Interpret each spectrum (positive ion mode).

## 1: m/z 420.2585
strong (>30%): 95.086 [C7H11+] 125.096 [C8H13O+] 189.112 [C9H17O4+] 213.112 [C11H17O4+] 227.127 [C12H19O4+] 245.138 [C12H21O5+] 385.222 [C20H33O7+ (H2O + NH3 lost)]
medium (5-30%): 81.070 [C6H9+] 83.086 [C6H11+] 93.070 [C7H9+] 95.049 [C6H7O+] 97.102 [C7H13+] 107.086 [C8H11+] 109.101 [C8H13+] 111.080 [C7H11O+] 119.086 [C9H11+] 123.080 [C8H11O+] 133.101 [C10H13+] 135.081 [C9H11O+] 159.103 175.098 215.127 [C11H19O4+] 228.131 229.143 [C12H21O4+] 231.125 [C14H17NO2+•] 363.211 386.226 403.287
What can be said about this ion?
Tentative composition C20H38NO8+. It comes off at 248 s.

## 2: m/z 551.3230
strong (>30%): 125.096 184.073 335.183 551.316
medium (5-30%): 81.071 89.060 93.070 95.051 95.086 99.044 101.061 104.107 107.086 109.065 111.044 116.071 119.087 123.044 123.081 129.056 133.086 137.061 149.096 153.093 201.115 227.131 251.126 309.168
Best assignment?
Fragments with one fitting formula: 149.096 C10H13O+, 125.096 C8H13O+, 123.081 C8H11O+, 116.071 C5H10NO2+, 111.044 C6H7O2+, 109.065 C7H9O+, 107.086 C8H11+, 104.107 C5H14NO+, 99.044 C5H7O2+, 95.086 C7H11+, 93.070 C7H9+, 89.060 C4H9O2+. It comes off at 251 s.

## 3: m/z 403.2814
strong (>30%): 226.216 [C14H28NO+] 270.242 [C16H32NO2+]
medium (5-30%): 227.220 271.246
weak (<5%): 81.070 95.086 125.096
Annotation?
Tentative composition C20H39N2O6+. It comes off at 253 s.
Candidates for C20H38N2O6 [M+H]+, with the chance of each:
- CCCCCCCCCCCC(=O)N(CCO)CCN(CC(=O)O)CC(=O)O (0.28)
- CCCCCCCCCCCC(=O)NCCN(CCOCC(=O)O)CC(=O)O (0.10)
- other (0.62)

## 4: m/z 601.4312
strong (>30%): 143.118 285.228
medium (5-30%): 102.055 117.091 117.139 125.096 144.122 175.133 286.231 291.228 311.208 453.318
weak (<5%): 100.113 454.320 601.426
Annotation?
Fragments with one fitting formula: 143.118 C7H15N2O+, 125.096 C8H13O+, 117.139 C6H17N2+, 117.091 C6H13O2+, 102.055 C4H8NO2+. It comes off at 254 s.

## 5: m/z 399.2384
strong (>30%): 83.086 [C6H11+] 97.102 [C7H13+] 107.086 [C8H11+] 109.102 [C8H13+] 125.096 [C8H13O+] 189.112 [C9H17O4+] 227.128 [C12H19O4+] 399.239 [C21H35O7+ (precursor)]
medium (5-30%): 79.055 [C6H7+] 81.071 [C6H9+] 93.070 [C7H9+] 95.050 [C6H7O+] 95.086 [C7H11+] 97.065 [C6H9O+] 99.045 [C5H7O2+] 101.060 [C5H9O2+] 109.065 [C7H9O+] 111.081 [C7H11O+] 119.086 [C9H11+] 126.099 135.081 [C9H11O+] 137.098 143.120 153.093 155.107 [C9H15O2+] 167.070 [C9H11O3+] 171.104 173.117 [C9H17O3+]
Best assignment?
C21H35O7+; most likely C21H34O7 as [M+H]+. No structure assigned. It comes off at 254 s.

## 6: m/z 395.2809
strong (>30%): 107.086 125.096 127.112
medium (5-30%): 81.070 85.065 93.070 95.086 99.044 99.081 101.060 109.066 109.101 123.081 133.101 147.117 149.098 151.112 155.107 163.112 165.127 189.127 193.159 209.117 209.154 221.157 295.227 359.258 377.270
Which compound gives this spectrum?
Precursor loses H2O to 377.270. Formula candidates: C23H39O5+, score 0.70. Assuming C23H39O5+: fragments: 377.270 C23H37O4+, 359.258 C23H35O3+, 295.227 C18H31O3+, 209.154 C13H21O2+, 209.117 C12H17O3+, 193.159 C13H21O+, 189.127 C13H17O+, 165.127 C11H17O+, 163.112 C11H15O+, 155.107 C9H15O2+, 151.112 C10H15O+, 147.117 C11H15+, 133.101 C10H13+, 127.112 C8H15O+, 125.096 C8H13O+, 123.081 C8H11O+, 109.101 C8H13+, 107.086 C8H11+, 101.060 C5H9O2+, 99.081 C6H11O+, 99.044 C5H7O2+, 95.086 C7H11+, 93.070 C7H9+, 85.065 C5H9O+, 81.070 C6H9+. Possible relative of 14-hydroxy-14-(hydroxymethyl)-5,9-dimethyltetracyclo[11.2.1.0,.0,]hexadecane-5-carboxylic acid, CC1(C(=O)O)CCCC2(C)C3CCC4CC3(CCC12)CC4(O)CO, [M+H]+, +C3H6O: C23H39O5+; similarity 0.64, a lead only. It comes off at 255 s.

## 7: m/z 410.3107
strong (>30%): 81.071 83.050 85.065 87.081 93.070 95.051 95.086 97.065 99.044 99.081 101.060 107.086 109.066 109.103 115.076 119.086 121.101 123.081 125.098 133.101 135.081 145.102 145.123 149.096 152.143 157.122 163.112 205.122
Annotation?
Formula candidates: C20H44NO7+, score 0.59. The first would be C20H40O7 as [M+NH4]+. Assuming C20H44NO7+: fragments: 205.122 C13H17O2+, 163.112 C11H15O+, 157.122 C9H17O2+, 152.143 C10H18N+, 149.096 C10H13O+, 145.123 C8H17O2+, 145.102 C11H13+, 135.081 C9H11O+, 133.101 C10H13+, 123.081 C8H11O+, 121.101 C9H13+, 119.086 C9H11+, 115.076 C6H11O2+, 107.086 C8H11+, 101.060 C5H9O2+, 99.081 C6H11O+, 99.044 C5H7O2+, 97.065 C6H9O+, 95.086 C7H11+, 93.070 C7H9+, 87.081 C5H11O+, 85.065 C5H9O+, 83.050 C5H7O+, 81.071 C6H9+. It comes off at 256 s.

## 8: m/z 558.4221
strong (>30%): 117.091 [C6H13O2+] 175.133 [C9H19O3+]
medium (5-30%): 87.045 [C4H7O2+] 99.081 [C6H11O+] 101.097 [C6H13O+] 107.086 [C8H11+] 115.076 [C6H11O2+] 118.095 125.098 143.107 [C8H15O2+] 176.136 233.175 [C12H25O4+] 291.216 [C15H31O5+] 447.346
weak (<5%): 81.071 [C6H9+] 85.065 89.060 [C4H9O2+] 93.071 95.086 [C7H11+] 97.066 99.044 [C5H7O2+] 109.065 109.101 111.044 123.082 127.112 [C8H15O+] 187.097 [C9H15O4+] 227.127 [C12H19O4+]
Annotation?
[M+NH4]+ of C27H56O10, probably PPG (9), CC(O)COC(C)COC(C)COC(C)COC(C)COC(C)COC(C)COC(C)COC(C)CO. It comes off at 258 s.
Candidates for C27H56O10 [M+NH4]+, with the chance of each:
- PPG (9), CC(O)COC(C)COC(C)COC(C)COC(C)COC(C)COC(C)COC(C)COC(C)CO (0.81)
- other (0.19)

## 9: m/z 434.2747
strong (>30%): 109.101 [C8H13+] 113.060 [C6H9O2+] 125.096 [C8H13O+] 189.112 [C9H17O4+] 227.128 [C12H19O4+] 229.143 [C12H21O4+] 245.138 [C12H21O5+] 399.238 [C21H35O7+ (H2O + NH3 lost)]
medium (5-30%): 81.070 [C6H9+] 83.085 [C6H11+] 93.070 [C7H9+] 95.086 [C7H11+] 97.102 [C7H13+] 107.086 [C8H11+] 110.105 119.086 [C9H11+] 135.081 [C9H11O+] 150.055 [C8H8NO2+] 155.106 [C9H15O2+] 171.102 [C9H15O3+] 173.117 [C9H17O3+] 190.115 228.131 230.147 246.141 400.241 417.216
weak (<5%): 153.091 [C9H13O2+]
What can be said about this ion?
C21H40NO8+; most likely C21H36O8 as [M+NH4]+. No structure assigned. It comes off at 259 s.

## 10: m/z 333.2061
strong (>30%): 95.086 [C7H11+] 101.060 [C5H9O2+] 111.044 [C6H7O2+] 129.055 [C6H9O3+] 135.117 [C10H15+] 137.060 [C8H9O2+] 147.065 [C6H11O4+] 153.127 [C10H17O+] 164.071 167.070 [C9H11O3+] 171.138 [C10H19O2+] 173.132 [C13H17+] 281.174 [C16H25O4+ (C4H4 lost)] 287.200 [C19H27O2+ (CH2O2 lost)] 299.185 333.204 [C20H29O4+ (precursor)]
medium (5-30%): 81.071 [C6H9+] 93.070 [C7H9+] 107.086 [C8H11+] 109.102 [C8H13+] 119.086 [C9H11+] 121.102 [C9H13+] 145.103 159.117 [C12H15+] 165.076 241.195 [C18H25+ (C2H4O4 lost)] 243.211 [C18H27+ (C2H2O4 lost)] 315.200
What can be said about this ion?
C20H29O4+; most likely C20H28O4 as [M+H]+. No structure assigned. This scan alone may not settle the call. It comes off at 259 s.
Candidates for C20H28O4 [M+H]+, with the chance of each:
- Gibberellin A12, C=C1CC23CC1CCC2C1(C)CCCC(C)(C(=O)O)C1C3C(=O)O (0.18)
- other (0.82)

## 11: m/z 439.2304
strong (>30%): 113.060 [C6H9O2+] 143.118 439.230 [C21H36NaO8+ (precursor)]
medium (5-30%): 81.070 [C6H9+] 93.070 [C7H9+] 95.086 [C7H11+] 107.087 109.101 [C8H13+] 115.076 [C6H11O2+] 125.096 [C8H13O+] 133.101 [C10H13+] 195.100 [C9H16NaO3+] 211.094 [C9H16NaO4+] 251.125 [C12H20NaO4+] 267.120 [C12H20NaO5+] 285.228
weak (<5%): 89.060 [C4H9O2+] 95.050 [C6H7O+] 97.065 [C6H9O+] 97.103 99.045 [C5H7O2+] 105.070 [C8H9+] 109.065 [C7H9O+] 114.065 119.087 151.114 311.213 318.280
What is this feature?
C21H36NaO8+; most likely C21H36O8 as [M+Na]+. No structure assigned. This scan alone may not settle the call. It comes off at 260 s.

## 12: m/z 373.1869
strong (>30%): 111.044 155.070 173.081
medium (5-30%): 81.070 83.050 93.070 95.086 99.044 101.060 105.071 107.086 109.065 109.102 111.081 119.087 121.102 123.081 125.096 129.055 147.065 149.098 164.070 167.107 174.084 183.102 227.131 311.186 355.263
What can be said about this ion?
Fragments with one fitting formula: 129.055 C6H9O3+, 125.096 C8H13O+, 123.081 C8H11O+, 121.102 C9H13+, 111.081 C7H11O+, 111.044 C6H7O2+, 109.102 C8H13+, 109.065 C7H9O+, 107.086 C8H11+, 101.060 C5H9O2+, 99.044 C5H7O2+, 95.086 C7H11+, 93.070 C7H9+, 83.050 C5H7O+, 81.070 C6H9+. Formula candidates: C19H25N4O4+, score 0.40; C18H29O8+, score 0.22. It comes off at 261 s.

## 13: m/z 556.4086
strong (>30%): 115.076 [C6H11O2+] 117.091 [C6H13O2+]
medium (5-30%): 81.070 [C6H9+] 83.050 [C5H7O+] 85.065 [C5H9O+] 93.071 95.049 [C6H7O+] 95.086 [C7H11+] 97.065 [C6H9O+] 99.046 99.081 [C6H11O+] 101.060 [C5H9O2+] 107.086 [C8H11+] 109.065 [C7H9O+] 109.102 [C8H13+] 116.079 123.081 [C8H11O+] 125.096 [C8H13O+] 127.112 [C8H15O+] 133.101 [C10H13+] 143.107 [C8H15O2+] 149.096 [C10H13O+] 153.091 [C9H13O2+] 167.106 [C10H15O2+] 175.133 [C9H19O3+] 209.153 [C13H21O2+] 233.178 447.347
Identity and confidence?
C27H58NO10+; most likely C27H54O10 as [M+NH4]+. No structure assigned. This scan alone may not settle the call. It comes off at 263 s.

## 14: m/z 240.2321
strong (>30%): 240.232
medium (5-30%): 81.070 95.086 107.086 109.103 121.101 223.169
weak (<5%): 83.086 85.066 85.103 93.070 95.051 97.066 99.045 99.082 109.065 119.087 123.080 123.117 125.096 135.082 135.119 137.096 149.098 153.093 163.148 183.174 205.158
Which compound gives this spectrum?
Composition C15H30NO+; not identified further. It comes off at 263 s.

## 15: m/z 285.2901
strong (>30%): 240.232 [C15H30NO+ (C2H7N lost)] 285.290 [C17H37N2O+ (precursor)]
medium (5-30%): 241.235
Annotation?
Likely N-[3-(Dimethylamino)propyl]dodecanamide, CCCCCCCCCCCC(=O)NCCCN(C)C or a close isomer (C17H36N2O, [M+H]+). Class: Fatty Acyls. It comes off at 264 s.
Candidates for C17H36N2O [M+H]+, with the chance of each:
- N-[3-(Dimethylamino)propyl]dodecanamide, CCCCCCCCCCCC(=O)NCCCN(C)C (0.90)
- other (0.10)

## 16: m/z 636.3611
strong (>30%): 97.102 [C7H13+] 125.096 [C8H13O+] 189.112 [C9H17O4+] 227.128 [C12H19O4+] 413.217 [C21H33O8+] 415.232 [C21H35O8+]
medium (5-30%): 81.070 [C6H9+] 83.086 [C6H11+] 89.060 [C4H9O2+] 95.086 [C7H11+] 107.086 [C8H11+] 109.102 [C8H13+] 123.081 [C8H11O+] 149.098 151.075 [C9H11O2+] 153.091 [C9H13O2+] 171.104 [C12H13N+•] 225.116 [C15H15NO+•] 228.131 245.138 [C12H21O5+] 395.206 397.221 [C21H33O7+] 414.221 416.235 431.227 [C21H35O9+] 583.310 [C30H47O11+ (2 H2O + NH3 lost)] 584.316 601.320 [C30H49O12+ (H2O + NH3 lost)]
What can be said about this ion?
Tentative composition C30H54NO13+. It comes off at 264 s.

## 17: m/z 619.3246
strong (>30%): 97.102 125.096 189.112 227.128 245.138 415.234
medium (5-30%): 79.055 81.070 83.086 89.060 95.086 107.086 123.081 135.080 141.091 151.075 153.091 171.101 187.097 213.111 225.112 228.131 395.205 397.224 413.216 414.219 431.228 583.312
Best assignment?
Fragments with one fitting formula: 141.091 C8H13O2+, 135.080 C9H11O+, 125.096 C8H13O+, 123.081 C8H11O+, 107.086 C8H11+, 97.102 C7H13+, 95.086 C7H11+, 89.060 C4H9O2+, 83.086 C6H11+, 81.070 C6H9+, 79.055 C6H7+. It comes off at 265 s.

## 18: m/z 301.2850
strong (>30%): 240.232 [C15H30NO+ (C2H7NO lost)]
medium (5-30%): 241.235 301.285 [C17H37N2O2+ (precursor)]
Best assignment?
Likely lauramidopropyl dimethylamine oxide, CCCCCCCCCCCC(=O)NCCC[N+](C)(C)[O-] or a close isomer (C17H36N2O2, [M+H]+). Class: Fatty Acyls. It comes off at 266 s.
Candidates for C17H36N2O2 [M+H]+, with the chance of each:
- lauramidopropyl dimethylamine oxide, CCCCCCCCCCCC(=O)NCCC[N+](C)(C)[O-] (0.76)
- other (0.24)

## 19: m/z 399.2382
strong (>30%): 83.086 [C6H11+] 97.102 [C7H13+] 109.101 [C8H13+] 125.096 [C8H13O+] 189.112 [C9H17O4+] 227.127 [C12H19O4+] 399.238 [C21H35O7+ (precursor)]
medium (5-30%): 79.055 [C6H7+] 81.070 [C6H9+] 93.070 [C7H9+] 95.050 [C6H7O+] 95.086 [C7H11+] 99.044 [C5H7O2+] 101.060 [C5H9O2+] 107.087 111.081 [C7H11O+] 119.086 [C9H11+] 135.080 [C9H11O+] 143.108 143.120 153.091 [C9H13O2+] 155.106 [C9H15O2+] 171.104 173.117 [C9H17O3+] 220.170 285.228 313.099 359.227
What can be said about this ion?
C21H35O7+; most likely C21H34O7 as [M+H]+. No structure assigned. It comes off at 266 s.

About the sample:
Listed for the study as a whole: Homo sapiens, environmental samples
Mass spectrometer: Orbitrap (Q-Exactive)
Preparation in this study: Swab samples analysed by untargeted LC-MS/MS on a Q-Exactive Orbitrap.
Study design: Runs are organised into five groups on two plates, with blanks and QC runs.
Material: swab
